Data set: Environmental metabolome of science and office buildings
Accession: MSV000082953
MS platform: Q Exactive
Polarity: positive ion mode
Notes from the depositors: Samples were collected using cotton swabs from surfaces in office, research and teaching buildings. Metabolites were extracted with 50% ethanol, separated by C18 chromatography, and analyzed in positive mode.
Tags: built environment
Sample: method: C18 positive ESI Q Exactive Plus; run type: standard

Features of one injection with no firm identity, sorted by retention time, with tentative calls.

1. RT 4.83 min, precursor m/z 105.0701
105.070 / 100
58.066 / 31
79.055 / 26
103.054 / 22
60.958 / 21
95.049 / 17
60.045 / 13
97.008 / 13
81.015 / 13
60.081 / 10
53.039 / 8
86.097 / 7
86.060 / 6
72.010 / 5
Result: Fragments with one fitting formula: 103.054 C8H7+, 79.055 C6H7+, 53.039 C4H5+.

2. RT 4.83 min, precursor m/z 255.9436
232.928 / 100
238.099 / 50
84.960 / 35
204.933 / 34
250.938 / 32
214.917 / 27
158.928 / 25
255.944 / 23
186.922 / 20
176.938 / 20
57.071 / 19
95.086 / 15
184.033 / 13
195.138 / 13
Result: Unassigned.

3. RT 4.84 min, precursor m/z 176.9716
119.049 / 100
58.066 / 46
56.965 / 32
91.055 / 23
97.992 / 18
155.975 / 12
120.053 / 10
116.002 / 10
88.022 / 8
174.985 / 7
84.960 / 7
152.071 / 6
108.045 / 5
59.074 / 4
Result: Not annotated.

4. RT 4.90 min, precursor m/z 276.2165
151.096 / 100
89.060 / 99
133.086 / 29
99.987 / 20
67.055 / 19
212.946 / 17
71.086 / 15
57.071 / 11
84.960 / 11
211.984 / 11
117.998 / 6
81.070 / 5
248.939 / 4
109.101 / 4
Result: Tentative composition C14H30NO4+.
Peaks: m/z 151.096 C6H15O4+ loss of C8H15N; m/z 109.101 C8H13+ loss of C6H17NO4; m/z 81.070 C6H9+ loss of C8H21NO4; m/z 71.086 C5H11+; m/z 67.055 C5H7+; m/z 57.071 C4H9+
Chance of each structure for C14H26O4 [M+NH4]+: 2-[2-(2-octa-2,7-dienoxyethoxy)ethoxy]ethanol, C=CCCCC=CCOCCOCCOCCO (0.17); something else (0.83)

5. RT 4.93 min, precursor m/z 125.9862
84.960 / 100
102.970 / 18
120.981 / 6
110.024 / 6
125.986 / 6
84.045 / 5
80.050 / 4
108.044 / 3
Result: Probably not a sample metabolite as such: calcium adduct ion, CaC3H4NO2+.

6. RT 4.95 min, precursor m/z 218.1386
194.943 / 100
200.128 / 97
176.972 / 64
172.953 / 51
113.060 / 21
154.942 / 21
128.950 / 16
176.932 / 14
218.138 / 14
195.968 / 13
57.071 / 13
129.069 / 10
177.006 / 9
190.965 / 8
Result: Composition C10H20NO4+; not identified further.

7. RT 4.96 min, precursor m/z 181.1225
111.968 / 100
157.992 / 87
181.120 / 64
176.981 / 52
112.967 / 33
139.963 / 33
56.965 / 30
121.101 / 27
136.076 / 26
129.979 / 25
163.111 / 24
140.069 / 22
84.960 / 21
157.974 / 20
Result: Losses from the precursor: C2H4O2 to 121.101. Fragments with one fitting formula: 121.101 C9H13+.

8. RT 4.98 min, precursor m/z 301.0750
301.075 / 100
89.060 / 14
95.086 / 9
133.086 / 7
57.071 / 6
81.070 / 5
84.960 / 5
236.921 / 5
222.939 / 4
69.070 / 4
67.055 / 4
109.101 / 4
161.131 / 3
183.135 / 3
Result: Composition C18H15NaOP+; not identified further. Another ion of the same compound would help confirm this.

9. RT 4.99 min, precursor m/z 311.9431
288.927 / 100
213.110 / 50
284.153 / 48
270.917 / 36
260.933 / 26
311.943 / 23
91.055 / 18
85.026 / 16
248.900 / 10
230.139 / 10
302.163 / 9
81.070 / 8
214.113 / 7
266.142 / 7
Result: Reads as inorganic or metal-containing ion.

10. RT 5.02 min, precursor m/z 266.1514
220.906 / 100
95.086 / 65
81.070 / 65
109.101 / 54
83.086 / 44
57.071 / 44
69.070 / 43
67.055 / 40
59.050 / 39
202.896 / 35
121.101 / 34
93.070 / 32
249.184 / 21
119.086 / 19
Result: Tentative composition C13H25KNO2+. Another ion of the same compound would help confirm this.
Peaks: m/z 121.101 C9H13+ loss of C4H12KNO2; m/z 119.086 C9H11+ loss of C4H14KNO2; m/z 109.101 C8H13+ loss of C5H12KNO2; m/z 95.086 C7H11+ loss of C6H14KNO2; m/z 93.070 C7H9+ loss of C6H16KNO2; m/z 83.086 C6H11+ loss of C7H14KNO2; m/z 81.070 C6H9+ loss of C7H16KNO2; m/z 69.070 C5H9+ loss of C8H16KNO2; m/z 67.055 C5H7+ loss of C8H18KNO2; m/z 59.050 C3H7O+; m/z 57.071 C4H9+

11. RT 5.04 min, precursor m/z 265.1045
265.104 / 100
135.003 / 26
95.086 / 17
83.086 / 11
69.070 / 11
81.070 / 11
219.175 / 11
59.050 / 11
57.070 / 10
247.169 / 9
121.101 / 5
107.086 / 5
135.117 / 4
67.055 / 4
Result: Fragments with one fitting formula: 135.117 C10H15+, 121.101 C9H13+, 107.086 C8H11+, 95.086 C7H11+, 83.086 C6H11+, 81.070 C6H9+, 69.070 C5H9+, 67.055 C5H7+, 59.050 C3H7O+, 57.070 C4H9+.

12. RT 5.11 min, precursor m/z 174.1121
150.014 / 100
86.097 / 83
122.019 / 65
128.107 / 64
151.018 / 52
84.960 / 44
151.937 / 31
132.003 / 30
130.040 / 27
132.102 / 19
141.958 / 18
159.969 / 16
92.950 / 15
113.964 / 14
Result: Ion C8H16NO3+, likely [M+H]+ of C8H15NO3; structure open. Some main peaks are unassigned, so the spectrum may be mixed.

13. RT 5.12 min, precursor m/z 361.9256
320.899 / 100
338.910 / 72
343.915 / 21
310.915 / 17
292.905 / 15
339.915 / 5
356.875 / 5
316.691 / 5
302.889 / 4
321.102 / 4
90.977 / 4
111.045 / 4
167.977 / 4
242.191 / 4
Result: Reads as inorganic or metal-containing ion.

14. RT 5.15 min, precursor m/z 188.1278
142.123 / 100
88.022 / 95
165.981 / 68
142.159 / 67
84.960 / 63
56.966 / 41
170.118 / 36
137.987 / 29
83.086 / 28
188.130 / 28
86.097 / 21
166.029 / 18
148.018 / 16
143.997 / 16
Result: Ion C9H18NO3+, likely [M+H]+ of C9H17NO3; structure open. Some main peaks are unassigned, so the spectrum may be mixed.

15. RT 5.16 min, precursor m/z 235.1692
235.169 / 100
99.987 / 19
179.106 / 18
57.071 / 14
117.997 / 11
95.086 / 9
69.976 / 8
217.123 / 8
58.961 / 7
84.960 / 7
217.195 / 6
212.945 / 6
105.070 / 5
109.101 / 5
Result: Ion C15H23O2+, likely [M+H]+ of C15H22O2; structure open.

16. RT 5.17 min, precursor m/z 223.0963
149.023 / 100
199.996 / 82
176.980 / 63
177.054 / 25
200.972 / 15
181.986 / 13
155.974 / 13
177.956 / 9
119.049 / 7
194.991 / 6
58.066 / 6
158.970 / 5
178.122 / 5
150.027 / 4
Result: Composition C12H15O4+; not identified further. This scan alone may not settle the call. Some main peaks are unassigned, so the spectrum may be mixed.

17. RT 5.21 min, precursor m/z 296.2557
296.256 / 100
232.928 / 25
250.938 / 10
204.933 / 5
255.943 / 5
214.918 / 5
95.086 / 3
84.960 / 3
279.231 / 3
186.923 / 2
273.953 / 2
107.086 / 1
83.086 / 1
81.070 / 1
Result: Reads as inorganic or metal-containing ion.

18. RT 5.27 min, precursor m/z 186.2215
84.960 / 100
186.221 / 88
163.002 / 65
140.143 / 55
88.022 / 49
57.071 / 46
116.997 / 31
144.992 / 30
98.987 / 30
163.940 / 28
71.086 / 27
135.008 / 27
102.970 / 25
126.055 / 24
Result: Tentative composition C12H28N+. Some main peaks are unassigned, so the spectrum may be mixed.

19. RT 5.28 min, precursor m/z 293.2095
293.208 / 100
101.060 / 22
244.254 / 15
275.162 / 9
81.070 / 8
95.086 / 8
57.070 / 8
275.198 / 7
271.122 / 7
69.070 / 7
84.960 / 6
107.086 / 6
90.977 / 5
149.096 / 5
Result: Fragments with one fitting formula: 107.086 C8H11+, 101.060 C5H9O2+, 95.086 C7H11+, 81.070 C6H9+, 69.070 C5H9+, 57.070 C4H9+.

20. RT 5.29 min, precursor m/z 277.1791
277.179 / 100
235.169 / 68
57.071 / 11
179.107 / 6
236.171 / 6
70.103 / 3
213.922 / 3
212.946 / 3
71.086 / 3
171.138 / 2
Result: [M+H]+ of C17H24O3; a weak lead is (2,6-ditert-butyl-4-formylphenyl) acetate, CC(=O)Oc1c(C(C)(C)C)cc(C=O)cc1C(C)(C)C or something close to it.
Peaks: m/z 277.179 precursor; m/z 235.169 C15H23O2+ loss of C2H2O; m/z 179.107 C11H15O2+ loss of C6H10O; m/z 71.086 C5H11+; m/z 57.071 C4H9+
Chance of each structure for C17H24O3 [M+H]+: (2,6-ditert-butyl-4-formylphenyl) acetate, CC(=O)Oc1c(C(C)(C)C)cc(C=O)cc1C(C)(C)C (0.21); (2,4-ditert-butyl-6-formylphenyl) acetate, CC(=O)Oc1c(C=O)cc(C(C)(C)C)cc1C(C)(C)C (0.05); (3,6-ditert-butyl-2-formylphenyl) acetate, CC(=O)Oc1c(C(C)(C)C)ccc(C(C)(C)C)c1C=O (0.03); CC(=O)OC=C1C=C(C(C)(C)C)C(=O)C(C(C)(C)C)=C1 (0.03); something else (0.68)

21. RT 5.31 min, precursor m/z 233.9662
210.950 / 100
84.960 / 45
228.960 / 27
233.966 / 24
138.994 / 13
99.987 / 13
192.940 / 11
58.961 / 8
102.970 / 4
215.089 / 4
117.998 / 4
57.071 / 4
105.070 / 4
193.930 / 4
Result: Reads as inorganic or metal-containing ion.

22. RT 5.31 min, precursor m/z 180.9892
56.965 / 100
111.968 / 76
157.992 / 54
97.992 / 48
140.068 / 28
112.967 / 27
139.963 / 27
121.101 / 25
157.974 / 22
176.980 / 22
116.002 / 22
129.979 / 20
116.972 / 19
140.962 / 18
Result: Probably not a sample metabolite as such: calcium adduct ion, CaC3H6N2O3Na+.

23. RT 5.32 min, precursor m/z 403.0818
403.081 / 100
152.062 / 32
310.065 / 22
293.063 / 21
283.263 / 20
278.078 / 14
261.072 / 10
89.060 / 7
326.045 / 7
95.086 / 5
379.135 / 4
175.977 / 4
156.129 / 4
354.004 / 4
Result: Fragments with one fitting formula: 95.086 C7H11+, 89.060 C4H9O2+.

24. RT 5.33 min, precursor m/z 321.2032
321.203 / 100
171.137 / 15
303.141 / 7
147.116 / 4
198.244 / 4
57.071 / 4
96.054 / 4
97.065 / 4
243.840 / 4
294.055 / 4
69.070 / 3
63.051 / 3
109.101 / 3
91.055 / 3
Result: Fragments with one fitting formula: 109.101 C8H13+, 97.065 C6H9O+, 91.055 C7H7+, 69.070 C5H9+, 57.071 C4H9+.

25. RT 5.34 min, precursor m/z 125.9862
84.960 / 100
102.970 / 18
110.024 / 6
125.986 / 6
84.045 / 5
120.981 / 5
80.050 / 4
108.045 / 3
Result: Probably not a sample metabolite as such: calcium adduct ion, CaC3H4NO2+.

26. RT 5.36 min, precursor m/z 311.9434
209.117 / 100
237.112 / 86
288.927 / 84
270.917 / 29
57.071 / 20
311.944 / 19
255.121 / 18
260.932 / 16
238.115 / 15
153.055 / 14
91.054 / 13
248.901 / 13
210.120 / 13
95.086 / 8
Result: Reads as inorganic or metal-containing ion. This scan alone may not settle the call.

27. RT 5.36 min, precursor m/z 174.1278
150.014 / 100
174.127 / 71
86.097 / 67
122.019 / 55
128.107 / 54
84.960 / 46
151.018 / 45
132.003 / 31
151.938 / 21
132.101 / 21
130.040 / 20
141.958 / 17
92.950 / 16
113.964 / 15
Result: Tentative composition C12H16N+. This scan alone may not settle the call. Some main peaks are unassigned, so the spectrum may be mixed.

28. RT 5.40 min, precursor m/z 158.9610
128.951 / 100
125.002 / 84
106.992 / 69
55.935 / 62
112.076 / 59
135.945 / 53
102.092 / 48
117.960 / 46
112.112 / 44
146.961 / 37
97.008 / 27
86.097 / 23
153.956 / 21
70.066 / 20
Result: Probably not a sample metabolite as such: iron adduct ion, FeC3H5NO3+.

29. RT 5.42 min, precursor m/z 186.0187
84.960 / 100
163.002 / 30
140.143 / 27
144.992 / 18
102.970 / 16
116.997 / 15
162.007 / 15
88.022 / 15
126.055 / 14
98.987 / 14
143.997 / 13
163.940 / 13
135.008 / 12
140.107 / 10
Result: Probably not a sample metabolite as such: calcium adduct ion, CaC4H8N3O3+.
